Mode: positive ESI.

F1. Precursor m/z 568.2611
127.1019[5],184.0755[4],203.1798[5],207.9993[41] C3H8NNaO6P+,287.2359[4],361.2740[100],463.2008[6],481.2196[9]
ID: Likely the lipid LPS 20:4 (C26H44NO9P, [M+Na]+). Another ion of the same compound would help confirm this. Confidence 0.86. Eluted at 3.6 min.

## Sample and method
Species: Haliotis discus hannai
Instrument: ABI Sciex 5600 TripleTOF
Material: hepatopancreas
Acclimation: 30 °C for 62 days
Method: positive ion mode, HILIC
Treatment: 31 °C acute heat for 3 hours
Sample: chromatography: HILIC; Acquity UPLC BEH Amide (100 x 2.1mm, 1.7µm); heat exposure: group H exposure to 31°C for 3hours
Study: Metabolomics Adaptation of Juvenile Pacific Abalone Haliotis discus hannai to Heat Stress
Accession: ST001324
